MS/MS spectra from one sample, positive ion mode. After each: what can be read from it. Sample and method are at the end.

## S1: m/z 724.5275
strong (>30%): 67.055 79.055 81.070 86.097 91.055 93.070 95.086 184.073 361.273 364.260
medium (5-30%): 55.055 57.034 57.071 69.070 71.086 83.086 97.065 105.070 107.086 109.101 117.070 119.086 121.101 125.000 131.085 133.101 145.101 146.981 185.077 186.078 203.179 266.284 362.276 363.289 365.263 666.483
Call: Ion formula C41H75NO7P+; adduct and structure open. Estimated probability 0.99. Eluted at 3.4 min.

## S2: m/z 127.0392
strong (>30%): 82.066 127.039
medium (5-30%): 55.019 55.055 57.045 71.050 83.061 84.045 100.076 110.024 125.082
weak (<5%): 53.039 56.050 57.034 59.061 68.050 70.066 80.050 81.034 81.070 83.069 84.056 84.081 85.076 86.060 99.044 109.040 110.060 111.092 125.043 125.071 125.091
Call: By mass alone: 81.034 C5H5O+, 71.050 C4H7O+, 57.045 C2H5N2+, 55.055 C4H7+, 55.019 C3H3O+. Eluted at 3.5 min.

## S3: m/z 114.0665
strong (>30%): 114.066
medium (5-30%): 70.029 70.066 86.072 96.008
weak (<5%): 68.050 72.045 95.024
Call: Main product ions: 86.072 C3H8N3+, 72.045 C3H6NO+, 70.029 C3H4NO+. Likely formula C4H7N3O ([M+H]+, ion C4H8N3O+). Eluted at 3.4 min.

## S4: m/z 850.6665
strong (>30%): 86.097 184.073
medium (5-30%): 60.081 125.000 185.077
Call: Assigned ions: 184.073 C5H15NO4P+, 125.000 C2H6O4P+, 86.097 C5H12N+, 60.081 C3H10N+. Likely the lipid PC O-42:5 (C50H92NO7P, [M+H]+). Estimated probability 0.90. Eluted at 3.3 min.

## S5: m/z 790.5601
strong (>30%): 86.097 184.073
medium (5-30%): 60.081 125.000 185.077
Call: Peaks explained: 184.073 C5H15NO4P+, 125.000 C2H6O4P+, 86.097 C5H12N+, 60.081 C3H10N+. Tentatively the lipid PC 34:2;O2 (C42H80NO10P, [M+H]+). Estimated probability 0.64. Eluted at 3.4 min.

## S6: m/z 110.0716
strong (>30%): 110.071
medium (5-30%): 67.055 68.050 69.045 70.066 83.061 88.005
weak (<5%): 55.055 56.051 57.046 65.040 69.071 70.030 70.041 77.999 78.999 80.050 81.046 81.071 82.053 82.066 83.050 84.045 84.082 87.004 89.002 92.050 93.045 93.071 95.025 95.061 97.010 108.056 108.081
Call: Peaks explained: 70.066 C4H8N+, 69.045 C3H5N2+, 68.050 C4H6N+. Ion formula C5H8N3+; adduct and structure open. Eluted at 3.5 min.

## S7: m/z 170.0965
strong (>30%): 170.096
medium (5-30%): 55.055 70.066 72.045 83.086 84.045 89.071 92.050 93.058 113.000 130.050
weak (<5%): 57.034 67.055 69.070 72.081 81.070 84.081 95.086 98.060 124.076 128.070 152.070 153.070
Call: Peaks explained: 92.050 C6H6N+, 55.055 C4H7+. Ion formula C12H12N+; adduct and structure open. Eluted at 3.5 min.

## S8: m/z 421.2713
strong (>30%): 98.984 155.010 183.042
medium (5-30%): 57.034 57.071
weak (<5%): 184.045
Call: Fragment formulas: 183.042 C5H12O5P+, 155.010 C3H8O5P+, 98.984 H4O4P+, 57.034 C3H5O+. Best ion formula, uncertain: C21H42O6P+. Estimated probability 0.58. Eluted at 3.5 min.

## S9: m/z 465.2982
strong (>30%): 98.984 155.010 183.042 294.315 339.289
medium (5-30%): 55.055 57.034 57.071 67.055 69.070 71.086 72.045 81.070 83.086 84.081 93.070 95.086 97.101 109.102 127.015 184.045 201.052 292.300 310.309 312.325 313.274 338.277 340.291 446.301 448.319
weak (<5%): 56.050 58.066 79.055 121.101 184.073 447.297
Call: By mass alone: 95.086 C7H11+, 81.070 C6H9+, 69.070 C5H9+, 67.055 C5H7+, 55.055 C4H7+. Eluted at 3.4 min.

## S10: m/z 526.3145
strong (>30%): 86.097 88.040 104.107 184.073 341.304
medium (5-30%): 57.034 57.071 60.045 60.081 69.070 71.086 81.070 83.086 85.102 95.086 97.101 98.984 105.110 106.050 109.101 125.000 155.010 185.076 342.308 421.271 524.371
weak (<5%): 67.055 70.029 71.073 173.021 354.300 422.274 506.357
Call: Fragment formulas: 184.073 C5H15NO4P+, 104.107 C5H14NO+. Tentatively the lipid LPS 18:0 (C24H48NO9P, [M+H]+). Estimated probability 0.68. Eluted at 3.3 min.

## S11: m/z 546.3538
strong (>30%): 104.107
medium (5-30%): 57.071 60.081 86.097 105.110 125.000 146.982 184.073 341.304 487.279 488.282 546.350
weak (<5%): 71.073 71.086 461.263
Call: Likely formula C26H54NO7P ([M+Na]+, ion C26H54NNaO7P+). Estimated probability 0.97. Eluted at 3.3 min.

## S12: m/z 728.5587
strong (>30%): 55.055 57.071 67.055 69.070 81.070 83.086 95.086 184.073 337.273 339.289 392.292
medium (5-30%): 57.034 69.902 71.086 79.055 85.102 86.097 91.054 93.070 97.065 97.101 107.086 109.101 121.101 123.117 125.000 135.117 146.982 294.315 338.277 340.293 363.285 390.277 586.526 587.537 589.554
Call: Main product ions: 184.073 C5H15NO4P+, 95.086 C7H11+, 81.070 C6H9+, 69.070 C5H9+, 67.055 C5H7+, 55.055 C4H7+. Ion formula C41H79NO7P+; adduct and structure open. Likely class: Glycerophospholipids. Estimated probability 1.00. Eluted at 3.6 min.

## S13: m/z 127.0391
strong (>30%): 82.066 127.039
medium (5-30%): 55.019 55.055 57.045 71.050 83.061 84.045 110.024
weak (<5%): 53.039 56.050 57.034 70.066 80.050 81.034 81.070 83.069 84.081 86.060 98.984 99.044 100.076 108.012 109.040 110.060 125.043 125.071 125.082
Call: Fragment formulas: 81.034 C5H5O+, 71.050 C4H7O+, 55.055 C4H7+, 55.019 C3H3O+. Best ion formula, uncertain: C6H7O3+. Eluted at 3.3 min.

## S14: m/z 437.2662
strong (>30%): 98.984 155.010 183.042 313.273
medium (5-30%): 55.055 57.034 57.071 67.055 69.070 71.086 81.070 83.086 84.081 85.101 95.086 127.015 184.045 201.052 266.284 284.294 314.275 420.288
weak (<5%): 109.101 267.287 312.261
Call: Fragment formulas: 183.042 C5H12O5P+, 155.010 C3H8O5P+, 98.984 H4O4P+. Best ion formula, uncertain: C21H42O7P+. Estimated probability 0.80. Eluted at 3.4 min.

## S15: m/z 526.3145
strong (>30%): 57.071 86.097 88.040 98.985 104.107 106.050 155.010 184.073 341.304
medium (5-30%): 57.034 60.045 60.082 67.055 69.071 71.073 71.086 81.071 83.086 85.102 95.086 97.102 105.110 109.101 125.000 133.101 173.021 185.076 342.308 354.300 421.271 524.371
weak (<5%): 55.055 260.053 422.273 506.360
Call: Fragments: 341.304 C21H41O3+, 184.073 C5H15NO4P+. Tentatively the lipid LPS 18:0 (C24H48NO9P, [M+H]+). Estimated probability 0.67. Eluted at 3.5 min.

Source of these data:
Organism or sample type: Mus musculus
MS platform: Q Exactive Plus
Study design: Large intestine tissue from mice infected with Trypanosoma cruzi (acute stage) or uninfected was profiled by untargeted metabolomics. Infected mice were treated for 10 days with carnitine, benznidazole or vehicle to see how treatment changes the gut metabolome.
Material: large intestine tissue
Time: 10 days of treatment
Intestine segment position: C
Health: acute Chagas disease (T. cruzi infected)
Treatment: carnitine
Study: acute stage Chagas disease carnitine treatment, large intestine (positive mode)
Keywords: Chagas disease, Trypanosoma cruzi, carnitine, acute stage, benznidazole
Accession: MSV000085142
